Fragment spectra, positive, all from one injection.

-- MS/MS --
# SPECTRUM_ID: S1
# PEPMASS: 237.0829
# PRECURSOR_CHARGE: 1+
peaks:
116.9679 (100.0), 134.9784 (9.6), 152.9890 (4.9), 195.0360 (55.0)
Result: Reads as calcium adduct ion (CaC8H21O3S+). Retention time: 34.3 min.

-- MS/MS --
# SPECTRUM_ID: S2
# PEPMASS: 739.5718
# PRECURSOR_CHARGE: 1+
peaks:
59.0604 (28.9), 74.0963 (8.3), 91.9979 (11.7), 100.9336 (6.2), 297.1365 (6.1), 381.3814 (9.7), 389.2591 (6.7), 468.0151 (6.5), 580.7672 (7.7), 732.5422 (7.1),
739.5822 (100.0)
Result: Small ions: 74.0963 C4H12N+, 59.0604 C2H7N2+. Retention time: 34.3 min.

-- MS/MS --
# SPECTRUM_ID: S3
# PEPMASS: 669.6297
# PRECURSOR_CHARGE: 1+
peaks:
105.0698 (77.9) = C8H9+, 122.0963 (5.1) = C8H12N+, 166.8100 (4.1), 386.3413 (100.0) = C26H44NO+, 387.3424 (4.1), 403.3649 (4.8)
Result: [M+H]+ of C44H80N2O2; a weak lead is CCCCCCCCCCCCCCCCCC(=O)NCc1cccc(CNC(=O)CCCCCCCCCCCCCCCCC)c1 or something close to it. Retention time: 34.2 min.
Ranked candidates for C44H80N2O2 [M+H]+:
- 0.62 CCCCCCCCCCCCCCCCCC(=O)NCc1cccc(CNC(=O)CCCCCCCCCCCCCCCCC)c1
- 0.38 other

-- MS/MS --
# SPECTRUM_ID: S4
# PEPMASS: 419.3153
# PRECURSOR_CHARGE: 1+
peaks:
57.0700 (37.3) = C4H9+, 71.0855 (69.6) = C5H11+, 85.1010 (37.6) = C6H13+, 91.9915 (5.0), 149.0232 (100.0) = C8H5O3+, 167.0343 (4.5) = C8H7O4+
Result: C26H43O4+; most likely C26H42O4 as [M+H]+. No structure assigned. Retention time: 34.3 min.
Ranked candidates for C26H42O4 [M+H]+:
- 0.30 Diisononyl phthalate, CC(C)CCCCCCOC(=O)c1ccccc1C(=O)OCCCCCCC(C)C
- 0.07 Dinonyl phthalate, CCCCCCCCCOC(=O)c1ccccc1C(=O)OCCCCCCCCC
- 0.06 Bis(3,5,5-trimethylhexyl) phthalate, CC(CCOC(=O)c1ccccc1C(=O)OCCC(C)CC(C)(C)C)CC(C)(C)C
- 0.06 bis(2,4-dimethylheptyl) benzene-1,2-dicarboxylate, CCCC(C)CC(C)COC(=O)c1ccccc1C(=O)OCC(C)CC(C)CCC
- 0.06 Maxacalcitol, C=C1C(=CC=C2CCCC3(C)C2CCC3C(C)OCCC(C)(C)O)CC(O)CC1O
- 0.45 other

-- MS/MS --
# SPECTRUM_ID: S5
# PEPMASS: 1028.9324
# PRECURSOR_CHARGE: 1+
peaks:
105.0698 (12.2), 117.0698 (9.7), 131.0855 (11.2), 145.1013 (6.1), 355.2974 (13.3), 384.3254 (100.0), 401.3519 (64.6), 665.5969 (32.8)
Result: Small ions: 145.1013 C11H13+, 131.0855 C10H11+, 117.0698 C9H9+, 105.0698 C8H9+. Retention time: 34.3 min.

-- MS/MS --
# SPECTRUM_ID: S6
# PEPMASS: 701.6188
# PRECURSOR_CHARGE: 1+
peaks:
105.0698 (19.0) = C8H9+, 117.0698 (11.1) = C9H9+, 131.0855 (16.1) = C10H11+, 145.1012 (6.7) = C11H13+, 355.2993 (14.5) = C25H39O+, 384.3257 (100.0) = C26H42NO+, 401.3521 (45.3) = C26H45N2O+, 665.5955 (7.9) = C44H77N2O2+ (loss of 2 H2O)
Result: [M+H]+ of C44H80N2O4; a weak lead is CCCCCCC(O)CCCCCCCCCCC(=O)NCc1cccc(CNC(=O)CCCCCCCCCCC(O)CCCCCC)c1 or something close to it. Retention time: 34.3 min.
Ranked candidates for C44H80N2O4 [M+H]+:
- 0.54 CCCCCCC(O)CCCCCCCCCCC(=O)NCc1cccc(CNC(=O)CCCCCCCCCCC(O)CCCCCC)c1
- 0.46 other

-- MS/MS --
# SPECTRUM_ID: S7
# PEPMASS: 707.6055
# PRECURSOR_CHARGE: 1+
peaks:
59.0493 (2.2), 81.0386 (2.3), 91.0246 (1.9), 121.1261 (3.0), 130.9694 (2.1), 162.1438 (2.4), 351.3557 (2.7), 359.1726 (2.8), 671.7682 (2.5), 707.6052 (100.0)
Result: Best ion formula, uncertain: C44H80N2NaO3+. Another ion of the same compound would help confirm this. Retention time: 34.3 min.

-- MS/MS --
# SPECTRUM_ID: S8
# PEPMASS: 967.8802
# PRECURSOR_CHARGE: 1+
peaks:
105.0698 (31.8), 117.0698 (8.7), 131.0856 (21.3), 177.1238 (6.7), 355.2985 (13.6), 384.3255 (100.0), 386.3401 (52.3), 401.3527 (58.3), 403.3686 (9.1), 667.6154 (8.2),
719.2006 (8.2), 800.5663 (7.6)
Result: Small ions: 131.0856 C10H11+, 117.0698 C9H9+, 105.0698 C8H9+. Retention time: 34.3 min.

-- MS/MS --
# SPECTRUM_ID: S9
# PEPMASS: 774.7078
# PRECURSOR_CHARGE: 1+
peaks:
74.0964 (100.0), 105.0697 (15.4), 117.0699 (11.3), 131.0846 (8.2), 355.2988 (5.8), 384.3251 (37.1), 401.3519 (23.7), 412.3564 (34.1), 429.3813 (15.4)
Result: Small ions: 117.0699 C9H9+, 105.0697 C8H9+, 74.0964 C4H12N+. Retention time: 34.2 min.

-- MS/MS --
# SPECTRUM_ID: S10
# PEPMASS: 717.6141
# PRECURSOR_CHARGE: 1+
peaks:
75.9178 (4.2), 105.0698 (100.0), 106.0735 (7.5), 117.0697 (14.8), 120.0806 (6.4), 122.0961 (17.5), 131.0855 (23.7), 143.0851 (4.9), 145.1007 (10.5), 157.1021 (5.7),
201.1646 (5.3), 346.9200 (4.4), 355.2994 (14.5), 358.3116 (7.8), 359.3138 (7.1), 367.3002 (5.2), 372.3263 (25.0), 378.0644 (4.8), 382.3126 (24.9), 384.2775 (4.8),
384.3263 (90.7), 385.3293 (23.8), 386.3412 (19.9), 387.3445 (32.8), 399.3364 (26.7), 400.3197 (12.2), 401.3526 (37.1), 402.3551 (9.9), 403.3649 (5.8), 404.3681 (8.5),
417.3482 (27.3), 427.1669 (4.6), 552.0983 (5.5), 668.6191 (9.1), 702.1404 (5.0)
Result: Small ions: 145.1007 C11H13+, 131.0855 C10H11+, 122.0961 C8H12N+, 120.0806 C8H10N+, 117.0697 C9H9+, 105.0698 C8H9+. Retention time: 34.2 min.

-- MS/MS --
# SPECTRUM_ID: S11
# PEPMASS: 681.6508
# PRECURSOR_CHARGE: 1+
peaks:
100.1120 (41.8) = C6H14N+, 117.1386 (8.7) = C6H17N2+, 364.3571 (22.3) = C24H46NO+, 381.3834 (100.0) = C24H49N2O+, 645.6284 (51.5) = C42H81N2O2+ (loss of 2 H2O)
Result: [M+H]+ of C42H84N2O4; a weak lead is CCCCCCC(O)CCCCCCCCCCC(=O)NCCCCCCNC(=O)CCCCCCCCCCC(O)CCCCCC or something close to it. Class: Fatty Acyls. Retention time: 34.3 min.
Ranked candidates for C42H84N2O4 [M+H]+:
- 0.51 CCCCCCC(O)CCCCCCCCCCC(=O)NCCCCCCNC(=O)CCCCCCCCCCC(O)CCCCCC
- 0.49 other

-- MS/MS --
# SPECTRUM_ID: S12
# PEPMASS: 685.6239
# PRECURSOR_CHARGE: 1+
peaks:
105.0698 (66.5) = C8H9+, 117.0697 (13.3) = C9H9+, 122.0962 (8.5) = C8H12N+, 131.0854 (13.8) = C10H11+, 355.2987 (8.3) = C25H39O+, 384.3257 (55.8) = C26H42NO+, 386.3411 (100.0) = C26H44NO+, 401.3523 (15.9) = C26H45N2O+, 403.3677 (13.0) = C26H47N2O+
Result: Best ion formula, uncertain: C44H81N2O3+. Retention time: 34.2 min.
Ranked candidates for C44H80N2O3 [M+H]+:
- 0.15 CCCCCCCCCCCCCCCCCC(=O)NCc1cccc(CNC(=O)CCCCCCCCCCC(O)CCCCCC)c1
- 0.04 CCCCCCCCCCCCCCCCCC(=O)NCc1ccc(CNC(=O)CCCCCCCCCCC(O)CCCCCC)cc1 (in silico)
- 0.81 other

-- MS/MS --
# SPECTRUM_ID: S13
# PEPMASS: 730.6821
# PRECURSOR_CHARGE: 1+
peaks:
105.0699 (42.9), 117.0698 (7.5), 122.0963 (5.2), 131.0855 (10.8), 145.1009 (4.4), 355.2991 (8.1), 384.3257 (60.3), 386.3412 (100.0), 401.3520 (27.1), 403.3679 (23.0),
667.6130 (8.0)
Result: Ranked ion formulas (unconfirmed): C46H88N3O3+ (score 0.19, explains 95%). Small ions: 131.0855 C10H11+, 122.0963 C8H12N+, 117.0698 C9H9+, 105.0699 C8H9+. Retention time: 34.2 min.

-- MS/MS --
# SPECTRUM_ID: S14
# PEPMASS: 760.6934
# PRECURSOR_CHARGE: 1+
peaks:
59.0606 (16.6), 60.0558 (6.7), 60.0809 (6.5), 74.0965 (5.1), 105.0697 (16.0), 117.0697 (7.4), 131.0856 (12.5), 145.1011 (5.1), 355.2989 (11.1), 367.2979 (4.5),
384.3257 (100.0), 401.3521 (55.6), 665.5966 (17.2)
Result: Small ions: 145.1011 C11H13+, 131.0856 C10H11+, 117.0697 C9H9+, 105.0697 C8H9+, 74.0965 C4H12N+, 60.0809 C3H10N+, 59.0606 C2H7N2+. Retention time: 34.2 min.

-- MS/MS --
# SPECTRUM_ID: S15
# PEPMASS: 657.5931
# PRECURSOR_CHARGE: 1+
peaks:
105.0697 (64.3) = C8H9+, 117.0701 (8.9) = C9H9+, 122.0966 (6.5) = C8H12N+, 131.0854 (12.6) = C10H11+, 355.2973 (7.2), 358.3098 (100.0) = C24H40NO+, 375.3365 (16.9) = C24H43N2O+, 384.3258 (49.2) = C26H42NO+, 401.3521 (17.0) = C26H45N2O+
Result: Best ion formula, uncertain: C42H77N2O3+. Retention time: 34.2 min.

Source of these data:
Organism or sample type: Homo sapiens
Instrument: Thermo Q Exactive Orbitrap
Material: lung cancer cells
Method: reversed phase C30, positive mode
Strain: A549
Genotype: wild type
Treatment: 13C3 serine tracer
Time: 24 hours
Data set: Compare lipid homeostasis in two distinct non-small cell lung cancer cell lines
